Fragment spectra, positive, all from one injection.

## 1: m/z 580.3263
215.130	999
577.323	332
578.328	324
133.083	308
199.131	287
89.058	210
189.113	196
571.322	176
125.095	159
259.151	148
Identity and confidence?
Not annotated. tR 274 s.

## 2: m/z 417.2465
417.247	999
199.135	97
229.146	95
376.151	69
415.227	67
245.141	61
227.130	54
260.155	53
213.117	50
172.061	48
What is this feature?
Unassigned. tR 262 s.

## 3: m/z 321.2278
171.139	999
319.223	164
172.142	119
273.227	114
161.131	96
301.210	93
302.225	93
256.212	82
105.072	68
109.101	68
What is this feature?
Ion formula probably C16H33O6+. This scan alone may not settle the call. tR 279 s.

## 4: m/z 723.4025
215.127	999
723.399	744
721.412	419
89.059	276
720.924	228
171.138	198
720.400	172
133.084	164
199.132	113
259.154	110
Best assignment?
Fragments with one fitting formula: 171.138 C10H19O2+, 89.059 C4H9O2+. tR 279 s.

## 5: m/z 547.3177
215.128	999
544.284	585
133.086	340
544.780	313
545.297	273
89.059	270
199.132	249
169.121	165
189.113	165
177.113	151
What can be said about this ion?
Fragments with one fitting formula: 133.086 C6H13O3+, 89.059 C4H9O2+. tR 272 s.

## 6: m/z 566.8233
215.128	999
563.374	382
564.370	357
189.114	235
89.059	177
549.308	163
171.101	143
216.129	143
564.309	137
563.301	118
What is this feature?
Fragments with one fitting formula: 171.101 C9H15O3+. tR 273 s.

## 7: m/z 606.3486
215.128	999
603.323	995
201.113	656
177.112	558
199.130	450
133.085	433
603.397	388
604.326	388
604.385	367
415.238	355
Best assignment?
Unassigned. tR 267 s.

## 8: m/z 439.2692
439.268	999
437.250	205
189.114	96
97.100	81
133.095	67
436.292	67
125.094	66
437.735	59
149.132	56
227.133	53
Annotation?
Ion formula probably C24H39O7+. Another ion of the same compound would help confirm this. tR 280 s.

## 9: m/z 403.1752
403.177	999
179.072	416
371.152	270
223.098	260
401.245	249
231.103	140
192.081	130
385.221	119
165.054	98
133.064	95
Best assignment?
Likely formula C22H26O7 ([M+H]+, ion C22H27O7+). tR 270 s.

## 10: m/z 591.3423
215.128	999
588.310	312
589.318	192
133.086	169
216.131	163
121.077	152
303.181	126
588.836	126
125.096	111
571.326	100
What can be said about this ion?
Fragments with one fitting formula: 133.086 C6H13O3+, 125.096 C8H13O+. tR 274 s.

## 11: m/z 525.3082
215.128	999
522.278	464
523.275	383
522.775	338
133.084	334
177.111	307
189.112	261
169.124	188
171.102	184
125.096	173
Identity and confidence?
Ion formula probably C28H45O9+. This scan alone may not settle the call. tR 272 s.

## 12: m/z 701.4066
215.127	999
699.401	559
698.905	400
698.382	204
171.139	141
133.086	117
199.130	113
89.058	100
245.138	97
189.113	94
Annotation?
Fragments with one fitting formula: 133.086 C6H13O3+. tR 279 s.

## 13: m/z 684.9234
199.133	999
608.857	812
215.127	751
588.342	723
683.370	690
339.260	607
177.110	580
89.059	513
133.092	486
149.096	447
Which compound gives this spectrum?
Fragments with one fitting formula: 149.096 C10H13O+, 89.059 C4H9O2+. tR 265 s.

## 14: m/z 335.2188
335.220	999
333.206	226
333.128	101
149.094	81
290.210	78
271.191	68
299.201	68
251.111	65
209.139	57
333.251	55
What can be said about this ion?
Ion formula probably C18H32NaO4+. This scan alone may not settle the call. tR 270 s.

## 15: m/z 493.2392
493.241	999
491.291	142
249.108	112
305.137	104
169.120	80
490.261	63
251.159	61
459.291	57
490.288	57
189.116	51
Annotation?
No confident match or formula. tR 270 s.

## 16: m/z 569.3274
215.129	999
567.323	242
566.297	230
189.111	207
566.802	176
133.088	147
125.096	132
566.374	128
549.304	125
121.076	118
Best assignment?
Fragments with one fitting formula: 125.096 C8H13O+, 121.076 C7H9N2+. tR 273 s.

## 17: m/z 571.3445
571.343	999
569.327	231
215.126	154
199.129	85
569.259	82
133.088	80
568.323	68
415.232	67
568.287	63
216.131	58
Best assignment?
No annotation. tR 268 s.

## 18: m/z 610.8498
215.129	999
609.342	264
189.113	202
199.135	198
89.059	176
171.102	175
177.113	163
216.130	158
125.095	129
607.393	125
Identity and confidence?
Fragments with one fitting formula: 171.102 C9H15O3+, 89.059 C4H9O2+. tR 274 s.

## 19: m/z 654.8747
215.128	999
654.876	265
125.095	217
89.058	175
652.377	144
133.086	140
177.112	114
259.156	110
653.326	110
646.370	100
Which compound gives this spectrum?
Fragments with one fitting formula: 133.086 C6H13O3+. tR 277 s.

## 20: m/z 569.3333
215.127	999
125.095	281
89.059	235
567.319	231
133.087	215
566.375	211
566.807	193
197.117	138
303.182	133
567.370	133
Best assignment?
Ion formula probably C30H49O10+. tR 275 s.

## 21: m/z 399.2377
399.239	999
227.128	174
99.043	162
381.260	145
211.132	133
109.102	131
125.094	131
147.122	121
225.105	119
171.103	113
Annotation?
Ion formula probably C21H35O7+. tR 266 s.

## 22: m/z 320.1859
155.106	999	C9H15O2+ (loss of C9H11NO2)
166.086	504	C9H12NO2+ (loss of C9H14O2)
120.080	413	C8H10N+
320.190	389
156.111	338
137.097	218	C9H13O+ (loss of C9H13NO3)
125.095	194	C8H13O+ (loss of C10H13NO3)
109.100	191	C8H13+
95.084	177
85.025	170
Identity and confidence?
Likely formula C18H25NO4 ([M+H]+, ion C18H26NO4+). (p = 0.83). tR 264 s.

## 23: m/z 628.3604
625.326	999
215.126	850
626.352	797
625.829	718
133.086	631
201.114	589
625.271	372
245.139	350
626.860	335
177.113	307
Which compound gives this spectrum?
Fragments with one fitting formula: 133.086 C6H13O3+. tR 267 s.

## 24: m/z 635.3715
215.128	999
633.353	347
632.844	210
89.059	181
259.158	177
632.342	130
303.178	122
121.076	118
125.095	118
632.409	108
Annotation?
Fragments with one fitting formula: 121.076 C7H9N2+, 89.059 C4H9O2+. tR 277 s.

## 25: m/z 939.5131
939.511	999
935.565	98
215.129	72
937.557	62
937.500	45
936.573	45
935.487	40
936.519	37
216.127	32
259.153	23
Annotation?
Not annotated. tR 271 s.

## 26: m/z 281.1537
281.153	999	precursor
211.076	722	C14H11O2+ (loss of C5H10)
213.090	217	C14H13O2+ (loss of C5H8)
225.090	195	C15H13O2+ (loss of C4H8)
133.065	193	C9H9O+ (loss of C10H12O)
107.048	183	C7H7O+ (loss of C12H14O)
199.075	176	C13H11O2+ (loss of C6H10)
239.108	107
123.041	105
147.082	99
What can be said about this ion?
Likely formula C19H20O2 ([M+H]+, ion C19H21O2+). (p = 0.79). tR 263 s.
Chance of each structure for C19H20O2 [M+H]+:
Oc1ccc2cc1Oc1ccc(cc1)CCCC=CCC2, p=37%
not listed, p=63%

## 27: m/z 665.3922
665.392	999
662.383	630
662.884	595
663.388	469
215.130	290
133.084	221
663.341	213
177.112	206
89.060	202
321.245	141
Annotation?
Fragments with one fitting formula: 89.060 C4H9O2+. tR 266 s.

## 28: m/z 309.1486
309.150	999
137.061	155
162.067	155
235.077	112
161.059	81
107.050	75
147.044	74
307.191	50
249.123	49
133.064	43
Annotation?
Fragments with one fitting formula: 107.050 C7H7O+. tR 277 s.

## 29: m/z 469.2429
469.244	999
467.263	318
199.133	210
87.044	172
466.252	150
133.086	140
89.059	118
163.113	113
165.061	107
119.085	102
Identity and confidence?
Fragments with one fitting formula: 133.086 C6H13O3+, 87.044 C4H7O2+. tR 261 s.

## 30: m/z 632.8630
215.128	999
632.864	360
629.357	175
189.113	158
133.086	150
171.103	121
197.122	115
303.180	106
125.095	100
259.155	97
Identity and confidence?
No confident match or formula. tR 275 s.

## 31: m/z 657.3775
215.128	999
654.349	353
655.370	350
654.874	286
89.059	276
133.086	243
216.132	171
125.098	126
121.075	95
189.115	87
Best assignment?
Fragments with one fitting formula: 133.086 C6H13O3+, 89.059 C4H9O2+. tR 277 s.

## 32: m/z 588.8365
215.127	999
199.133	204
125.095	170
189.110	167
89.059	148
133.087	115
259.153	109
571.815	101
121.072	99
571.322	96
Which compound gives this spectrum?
Fragments with one fitting formula: 89.059 C4H9O2+. tR 274 s.

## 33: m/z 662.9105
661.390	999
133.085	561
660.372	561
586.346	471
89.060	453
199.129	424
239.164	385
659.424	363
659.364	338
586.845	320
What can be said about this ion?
Fragments with one fitting formula: 89.060 C4H9O2+. tR 264 s.

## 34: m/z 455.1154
285.021	999	C10H10ClN4O2S+ (loss of C9H14O3)
455.118	400	precursor
282.101	351	C15H19ClO3+•
156.010	288	C6H6NO2S+
287.018	287	C9H8ClN4O5+ (loss of C10H16S)
157.124	191
326.106	190
300.110	167	C13H19ClN3O3+ (loss of C6H5NO2S)
453.249	119
130.015	119
Best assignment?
Likely formula C19H23ClN4O5S ([M+H]+, ion C19H24ClN4O5S+). (p = 0.79). tR 265 s.
Chance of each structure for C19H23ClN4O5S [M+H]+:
O=C(O)CCCCCCCC(=O)Nc1ccc(S(=O)(=O)Nc2ccc(Cl)nn2)cc1 (in silico), p=18%
not listed, p=82%
